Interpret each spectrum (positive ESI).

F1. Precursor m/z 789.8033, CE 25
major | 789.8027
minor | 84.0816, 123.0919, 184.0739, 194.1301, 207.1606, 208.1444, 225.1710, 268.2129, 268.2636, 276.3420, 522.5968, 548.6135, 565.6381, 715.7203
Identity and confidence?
By mass alone: 123.0919 C7H11N2+, 84.0816 C5H10N+. Retention 955 s.

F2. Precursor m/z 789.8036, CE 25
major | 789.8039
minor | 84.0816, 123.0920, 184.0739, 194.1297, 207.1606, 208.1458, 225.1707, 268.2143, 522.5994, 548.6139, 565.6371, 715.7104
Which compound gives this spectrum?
By mass alone: 123.0920 C7H11N2+, 84.0816 C5H10N+. Possible markers: 84.0816 (lysine or pipecolate immonium). Retention 963 s.

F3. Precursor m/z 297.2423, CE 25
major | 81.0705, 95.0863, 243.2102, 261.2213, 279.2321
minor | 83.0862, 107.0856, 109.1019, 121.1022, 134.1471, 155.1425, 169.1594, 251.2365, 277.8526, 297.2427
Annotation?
The ion is C18H33O3+. Retention 961 s.

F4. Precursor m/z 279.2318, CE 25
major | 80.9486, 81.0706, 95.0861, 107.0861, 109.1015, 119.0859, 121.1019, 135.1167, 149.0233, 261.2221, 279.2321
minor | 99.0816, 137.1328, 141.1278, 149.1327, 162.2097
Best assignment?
The ion is C18H31O2+. Retention 962 s.
Peak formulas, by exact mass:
  279.2321 = precursor
  261.2221 = C18H29O+
  149.1327 = C11H17+
  141.1278 = C9H17O+
  137.1328 = C10H17+
  135.1167 = C10H15+
  121.1019 = C9H13+
  119.0859 = C9H11+
  109.1015 = C8H13+
  107.0861 = C8H11+
  99.0816 = C6H11O+
  95.0861 = C7H11+
  81.0706 = C6H9+

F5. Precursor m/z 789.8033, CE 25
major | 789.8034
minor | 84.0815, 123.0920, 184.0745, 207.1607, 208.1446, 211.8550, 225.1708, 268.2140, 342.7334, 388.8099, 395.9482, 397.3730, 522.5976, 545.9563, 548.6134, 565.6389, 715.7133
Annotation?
By mass alone: 123.0920 C7H11N2+, 84.0815 C5H10N+. Retention 949 s.

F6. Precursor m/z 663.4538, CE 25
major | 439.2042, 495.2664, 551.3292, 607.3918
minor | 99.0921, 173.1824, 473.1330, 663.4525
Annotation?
Likely Tris(2,4-di-tert-butylphenyl)phosphate, CC(C)(C)c1ccc(OP(=O)(Oc2ccc(C(C)(C)C)cc2C(C)(C)C)Oc2ccc(C(C)(C)C)cc2C(C)(C)C)c(C(C)(C)C)c1 (C42H63O4P, [M+H]+). Retention 952 s.

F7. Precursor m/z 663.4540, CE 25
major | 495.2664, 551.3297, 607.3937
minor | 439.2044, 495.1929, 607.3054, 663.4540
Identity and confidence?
Likely Tris(2,4-di-tert-butylphenyl)phosphate, CC(C)(C)c1ccc(OP(=O)(Oc2ccc(C(C)(C)C)cc2C(C)(C)C)Oc2ccc(C(C)(C)C)cc2C(C)(C)C)c(C(C)(C)C)c1 (C42H63O4P, [M+H]+). Retention 960 s.
Peak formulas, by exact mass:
  663.4540 = precursor
  607.3937 = C38H56O4P+
  551.3297 = C34H48O4P+
  439.2044 = C26H32O4P+
Chance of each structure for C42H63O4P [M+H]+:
  Tris(2,4-di-tert-butylphenyl)phosphate, CC(C)(C)c1ccc(OP(=O)(Oc2ccc(C(C)(C)C)cc2C(C)(C)C)Oc2ccc(C(C)(C)C)cc2C(C)(C)C)c(C(C)(C)C)c1, p=0.80
  tris(3,5-ditert-butylphenyl) phosphate, CC(C)(C)c1cc(OP(=O)(Oc2cc(C(C)(C)C)cc(C(C)(C)C)c2)Oc2cc(C(C)(C)C)cc(C(C)(C)C)c2)cc(C(C)(C)C)c1, p=0.04
  none of these, p=0.16

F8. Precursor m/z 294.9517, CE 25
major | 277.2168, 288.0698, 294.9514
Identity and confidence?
Reads as inorganic or metal-containing ion. A better scan would help confirm this. Retention 953 s.

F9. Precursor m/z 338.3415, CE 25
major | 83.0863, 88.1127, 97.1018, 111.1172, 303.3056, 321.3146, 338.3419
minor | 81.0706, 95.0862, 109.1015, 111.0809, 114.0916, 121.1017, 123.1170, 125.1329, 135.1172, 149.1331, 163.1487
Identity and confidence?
Ion C22H44NO+, likely [M+H]+ of C22H43NO; structure open. Class: Fatty Acyls. Retention 952 s.
Peak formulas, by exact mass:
  338.3419 = precursor
  303.3056 = C22H39+
  163.1487 = C12H19+
  149.1331 = C11H17+
  135.1172 = C10H15+
  125.1329 = C9H17+
  123.1170 = C9H15+
  121.1017 = C9H13+
  114.0916 = C6H12NO+
  111.1172 = C8H15+
  111.0809 = C7H11O+
  109.1015 = C8H13+
  97.1018 = C7H13+
  95.0862 = C7H11+
  88.1127 = C5H14N+
  83.0863 = C6H11+
  81.0706 = C6H9+

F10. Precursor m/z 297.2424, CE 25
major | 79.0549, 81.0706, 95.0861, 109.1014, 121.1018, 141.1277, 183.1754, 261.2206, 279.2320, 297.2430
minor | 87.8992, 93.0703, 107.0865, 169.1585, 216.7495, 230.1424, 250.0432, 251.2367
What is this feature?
The ion is C18H33O3+. Retention 952 s.
Peak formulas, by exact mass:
  297.2430 = precursor
  183.1754 = C12H23O+
  169.1585 = C11H21O+
  141.1277 = C9H17O+
  121.1018 = C9H13+
  109.1014 = C8H13+
  107.0865 = C8H11+
  95.0861 = C7H11+
  93.0703 = C7H9+
  81.0706 = C6H9+
  79.0549 = C6H7+

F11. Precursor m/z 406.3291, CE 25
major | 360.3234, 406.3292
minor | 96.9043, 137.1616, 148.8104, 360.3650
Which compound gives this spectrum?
Ion formula probably C23H45NNaO3+. A better scan would help confirm this. Retention 963 s.

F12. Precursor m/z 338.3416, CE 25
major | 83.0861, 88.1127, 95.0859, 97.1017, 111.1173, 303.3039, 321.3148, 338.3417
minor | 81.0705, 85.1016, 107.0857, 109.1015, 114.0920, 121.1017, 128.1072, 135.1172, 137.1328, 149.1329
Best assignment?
Ion C22H44NO+, likely [M+H]+ of C22H43NO; structure open. Class: Fatty Acyls. Retention 965 s.
Peak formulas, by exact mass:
  338.3417 = precursor
  149.1329 = C11H17+
  137.1328 = C10H17+
  135.1172 = C10H15+
  128.1072 = C7H14NO+
  121.1017 = C9H13+
  114.0920 = C6H12NO+
  111.1173 = C8H15+
  109.1015 = C8H13+
  107.0857 = C8H11+
  97.1017 = C7H13+
  95.0859 = C7H11+
  88.1127 = C5H14N+
  85.1016 = C6H13+
  83.0861 = C6H11+
  81.0705 = C6H9+

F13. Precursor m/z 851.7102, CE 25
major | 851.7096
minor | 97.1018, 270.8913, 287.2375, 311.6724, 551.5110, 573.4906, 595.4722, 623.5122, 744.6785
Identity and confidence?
Ion formula probably C53H96NaO6+. Retention 965 s.
Peak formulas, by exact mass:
  851.7096 = precursor
  744.6785 = C50H89NaO2+•
  595.4722 = C37H64NaO4+
  573.4906 = C37H65O4+
  287.2375 = C20H31O+
  97.1018 = C7H13+

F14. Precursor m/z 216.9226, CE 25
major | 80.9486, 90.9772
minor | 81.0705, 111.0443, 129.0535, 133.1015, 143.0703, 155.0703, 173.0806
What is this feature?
Probably not a sample metabolite as such: salt cluster ion, C2H2O4ClNa4+. Retention 958 s.

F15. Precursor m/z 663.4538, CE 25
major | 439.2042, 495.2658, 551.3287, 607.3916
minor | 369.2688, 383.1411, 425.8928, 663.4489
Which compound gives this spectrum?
Likely Tris(2,4-di-tert-butylphenyl)phosphate, CC(C)(C)c1ccc(OP(=O)(Oc2ccc(C(C)(C)C)cc2C(C)(C)C)Oc2ccc(C(C)(C)C)cc2C(C)(C)C)c(C(C)(C)C)c1 (C42H63O4P, [M+H]+). Retention 968 s.

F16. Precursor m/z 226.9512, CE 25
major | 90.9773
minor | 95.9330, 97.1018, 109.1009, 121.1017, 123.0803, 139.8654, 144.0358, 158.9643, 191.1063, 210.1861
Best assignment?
Probably not a sample metabolite as such: salt cluster ion, C3HO4F3Na3+. Retention 951 s.

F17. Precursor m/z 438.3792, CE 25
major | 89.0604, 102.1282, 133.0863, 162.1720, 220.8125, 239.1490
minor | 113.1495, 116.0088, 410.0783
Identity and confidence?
Ion formula probably C23H52NO6+. Class: Organooxygen compounds. Retention 962 s.
Peak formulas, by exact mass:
  239.1490 = C10H23O6+

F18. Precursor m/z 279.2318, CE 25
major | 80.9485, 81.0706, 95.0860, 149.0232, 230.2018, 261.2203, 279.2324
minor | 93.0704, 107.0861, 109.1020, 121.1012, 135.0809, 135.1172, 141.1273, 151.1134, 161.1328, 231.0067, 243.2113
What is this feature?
The ion is C18H31O2+. Retention 949 s.
Peak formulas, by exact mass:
  279.2324 = precursor
  243.2113 = C18H27+
  161.1328 = C12H17+
  151.1134 = C10H15O+
  141.1273 = C9H17O+
  135.1172 = C10H15+
  135.0809 = C9H11O+
  121.1012 = C9H13+
  109.1020 = C8H13+
  107.0861 = C8H11+
  95.0860 = C7H11+
  93.0704 = C7H9+
  81.0706 = C6H9+

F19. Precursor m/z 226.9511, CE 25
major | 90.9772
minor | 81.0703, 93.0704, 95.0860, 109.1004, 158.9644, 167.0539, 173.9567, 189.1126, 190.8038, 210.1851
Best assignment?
Probably not a sample metabolite as such: salt cluster ion, C3HO4F3Na3+. Retention 959 s.

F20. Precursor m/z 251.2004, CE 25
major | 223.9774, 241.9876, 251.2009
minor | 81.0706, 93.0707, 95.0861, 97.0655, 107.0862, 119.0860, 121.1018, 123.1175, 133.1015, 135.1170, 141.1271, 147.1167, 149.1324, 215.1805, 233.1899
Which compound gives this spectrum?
The ion is C16H27O2+. Retention 960 s.

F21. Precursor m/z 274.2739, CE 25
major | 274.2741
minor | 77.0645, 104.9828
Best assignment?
The ion is C16H36NO2+. A better scan would help confirm this. Retention 962 s.

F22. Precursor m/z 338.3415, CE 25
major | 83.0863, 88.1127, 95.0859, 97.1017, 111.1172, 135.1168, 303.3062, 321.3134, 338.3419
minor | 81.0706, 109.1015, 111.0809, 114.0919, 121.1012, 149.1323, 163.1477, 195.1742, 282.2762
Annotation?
Ion C22H44NO+, likely [M+H]+ of C22H43NO; structure open. Class: Fatty Acyls. Retention 958 s.
Peak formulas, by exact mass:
  338.3419 = precursor
  303.3062 = C22H39+
  149.1323 = C11H17+
  135.1168 = C10H15+
  121.1012 = C9H13+
  114.0919 = C6H12NO+
  111.1172 = C8H15+
  111.0809 = C7H11O+
  109.1015 = C8H13+
  97.1017 = C7H13+
  95.0859 = C7H11+
  88.1127 = C5H14N+
  83.0863 = C6H11+
  81.0706 = C6H9+

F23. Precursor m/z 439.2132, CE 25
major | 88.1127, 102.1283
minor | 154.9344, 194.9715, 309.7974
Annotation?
By mass alone: 102.1283 C6H16N+, 88.1127 C5H14N+. Ranked ion formulas (unconfirmed): C27H27N4O2+ (score 0.30, explains 73%). Retention 955 s.

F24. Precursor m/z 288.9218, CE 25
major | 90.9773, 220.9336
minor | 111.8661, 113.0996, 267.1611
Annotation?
Reads as inorganic or metal-containing ion. Retention 948 s.

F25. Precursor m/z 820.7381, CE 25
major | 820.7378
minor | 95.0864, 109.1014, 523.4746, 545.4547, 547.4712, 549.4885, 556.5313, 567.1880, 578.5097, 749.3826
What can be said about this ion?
The ion is C51H98NO6+. A better scan would help confirm this. Retention 968 s.
Peak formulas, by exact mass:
  820.7378 = precursor
  556.5313 = C34H70NO4+
  549.4885 = C35H65O4+
  523.4746 = C33H63O4+
  109.1014 = C8H13+
  95.0864 = C7H11+

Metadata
Species: Homo sapiens
Instrument: Thermo Q Exactive Orbitrap
Sample metadata: blank or medium control
Extract: methanol-chloroform lipid extraction
Method: positive ion mode
Material: renal cancer cells
Strain: RCC4
Genotype: control shRNA (shNC)
Medium: DMEM with 10% fetal bovine serum
Dataset: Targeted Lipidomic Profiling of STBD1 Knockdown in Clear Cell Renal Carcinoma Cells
